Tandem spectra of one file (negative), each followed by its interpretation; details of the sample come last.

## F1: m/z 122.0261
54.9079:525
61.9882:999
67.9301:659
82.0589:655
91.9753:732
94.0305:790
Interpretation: Likely inorganic or metal-containing ion. This scan alone may not settle the call. Confidence 0.78. Retention 25.4 min. Collision energy 53.

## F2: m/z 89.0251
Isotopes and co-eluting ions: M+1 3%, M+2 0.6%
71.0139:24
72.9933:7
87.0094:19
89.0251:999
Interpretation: Ion C3H5O3-, likely [M-H]- of C3H6O3; structure open. Confidence 0.84. Retention 25.2 min. Collision energy 53.
Ranked candidates for C3H6O3 [M-H]-: 17% Lactic acid, CC(O)C(=O)O; 8% 1,1-dihydroxypropan-2-one, CC(=O)C(O)O; 6% Dihydroxyacetone, O=C(CO)CO; 5% prop-2-ene-1,1,2-triol, C=C(O)C(O)O; 4% 3,3-dihydroxypropanal, O=CCC(O)O; 60% something else
Fragment ions: 89.0251 precursor; 72.9933 C2HO3- loss of CH4; 71.0139 C3H3O2- loss of H2O

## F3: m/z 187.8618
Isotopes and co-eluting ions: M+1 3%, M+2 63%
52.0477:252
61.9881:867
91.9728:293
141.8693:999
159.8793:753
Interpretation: Likely inorganic or metal-containing ion. Confidence 0.80. Retention 25.3 min. Collision energy 53.

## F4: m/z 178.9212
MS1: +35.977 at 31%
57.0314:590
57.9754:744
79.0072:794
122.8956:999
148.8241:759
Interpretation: Likely inorganic or metal-containing ion. Confidence 0.65. Retention 25.4 min. Collision energy 53.

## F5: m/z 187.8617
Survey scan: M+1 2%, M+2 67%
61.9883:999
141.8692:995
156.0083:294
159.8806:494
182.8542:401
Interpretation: Likely inorganic or metal-containing ion. Confidence 0.65. Retention 24.9 min. Collision energy 53.

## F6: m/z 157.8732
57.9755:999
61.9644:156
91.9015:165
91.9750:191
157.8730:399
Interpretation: Likely inorganic or metal-containing ion. Confidence 0.65. Retention 25.0 min. Collision energy 53.

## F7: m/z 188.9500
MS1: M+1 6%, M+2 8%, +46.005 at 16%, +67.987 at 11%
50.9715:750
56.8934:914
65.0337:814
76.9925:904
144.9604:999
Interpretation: Likely inorganic or metal-containing ion. Confidence 0.65. Retention 25.8 min. Collision energy 53.

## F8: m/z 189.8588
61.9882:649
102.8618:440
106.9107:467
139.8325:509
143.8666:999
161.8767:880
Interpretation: Likely inorganic or metal-containing ion. This scan alone may not settle the call. Confidence 0.78. Retention 24.9 min. Collision energy 53.

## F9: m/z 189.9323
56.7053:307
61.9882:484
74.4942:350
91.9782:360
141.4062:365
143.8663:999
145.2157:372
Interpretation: Likely inorganic or metal-containing ion. This scan alone may not settle the call. Confidence 0.78. The spectrum may be mixed. Retention 25.0 min. Collision energy 53.

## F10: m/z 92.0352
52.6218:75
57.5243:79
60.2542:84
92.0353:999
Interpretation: Ion formula probably C2H6NO3-. This scan alone may not settle the call. Retention 25.4 min. Collision energy 53.

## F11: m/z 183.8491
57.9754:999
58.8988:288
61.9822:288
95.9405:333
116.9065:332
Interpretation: Likely inorganic or metal-containing ion. Confidence 0.65. Retention 25.6 min. Collision energy 53.

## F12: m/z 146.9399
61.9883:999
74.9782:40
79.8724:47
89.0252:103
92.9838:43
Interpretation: Likely inorganic or metal-containing ion. This scan alone may not settle the call. Confidence 0.77. The spectrum may be mixed. Retention 25.1 min. Collision energy 53.

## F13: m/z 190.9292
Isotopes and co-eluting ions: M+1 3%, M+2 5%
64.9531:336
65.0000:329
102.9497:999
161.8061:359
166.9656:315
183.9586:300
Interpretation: Likely inorganic or metal-containing ion. Confidence 0.65. Retention 25.5 min. Collision energy 53.

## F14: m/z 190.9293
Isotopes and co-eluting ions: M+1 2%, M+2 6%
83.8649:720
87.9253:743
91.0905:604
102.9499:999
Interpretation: Likely inorganic or metal-containing ion. Confidence 0.65. Retention 25.9 min. Collision energy 53.

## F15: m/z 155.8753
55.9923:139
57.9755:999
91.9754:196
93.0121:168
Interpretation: Likely inorganic or metal-containing ion. Confidence 0.65. Retention 25.5 min. Collision energy 53.

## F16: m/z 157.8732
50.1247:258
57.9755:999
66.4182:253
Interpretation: Likely inorganic or metal-containing ion. This scan alone may not settle the call. Confidence 0.78. Retention 25.8 min. Collision energy 53.

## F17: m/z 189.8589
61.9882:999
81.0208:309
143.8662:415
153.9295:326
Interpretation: Likely inorganic or metal-containing ion. This scan alone may not settle the call. Confidence 0.78. Retention 25.3 min. Collision energy 53.

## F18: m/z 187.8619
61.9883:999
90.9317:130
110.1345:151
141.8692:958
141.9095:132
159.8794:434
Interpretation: Likely inorganic or metal-containing ion. This scan alone may not settle the call. Confidence 0.78. Retention 25.7 min. Collision energy 53.

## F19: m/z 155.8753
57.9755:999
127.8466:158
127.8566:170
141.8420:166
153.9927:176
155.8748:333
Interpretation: Likely inorganic or metal-containing ion. Confidence 0.65. Retention 25.1 min. Collision energy 53.

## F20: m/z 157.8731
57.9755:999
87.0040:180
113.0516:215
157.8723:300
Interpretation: Likely inorganic or metal-containing ion. This scan alone may not settle the call. Confidence 0.78. Retention 25.4 min. Collision energy 53.

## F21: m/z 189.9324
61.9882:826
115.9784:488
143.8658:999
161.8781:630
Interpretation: Likely inorganic or metal-containing ion. Confidence 0.80. The spectrum may be mixed. Retention 25.5 min. Collision energy 53.

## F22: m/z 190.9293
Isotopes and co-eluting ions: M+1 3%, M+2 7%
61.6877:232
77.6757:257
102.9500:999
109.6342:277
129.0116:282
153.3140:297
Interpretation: Likely inorganic or metal-containing ion. This scan alone may not settle the call. Confidence 0.78. Retention 25.1 min. Collision energy 53.

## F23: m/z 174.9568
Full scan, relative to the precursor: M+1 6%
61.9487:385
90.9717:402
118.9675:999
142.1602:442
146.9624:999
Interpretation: Likely inorganic or metal-containing ion. Confidence 0.65. Retention 25.1 min. Collision energy 53.

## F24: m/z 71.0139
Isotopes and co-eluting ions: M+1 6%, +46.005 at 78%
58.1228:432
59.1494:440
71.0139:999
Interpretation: Ion formula probably C3H3O2-. Another ion of the same compound would help confirm this. Retention 25.0 min. Collision energy 53.

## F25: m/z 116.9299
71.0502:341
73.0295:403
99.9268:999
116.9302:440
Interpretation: Likely inorganic or metal-containing ion. This scan alone may not settle the call. Confidence 0.78. The spectrum may be mixed. Retention 25.1 min. Collision energy 53.

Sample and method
Species: Rattus norvegicus
Instrument: Thermo Q Exactive Orbitrap
Run details: treatment: vehicle (saline); health: chronic social isolation (depression model); material: serum; time: 3 weeks treatment; chromatography: HILIC; SeQuant ZIC-HILIC (150 x 2.1mm,5um)
Data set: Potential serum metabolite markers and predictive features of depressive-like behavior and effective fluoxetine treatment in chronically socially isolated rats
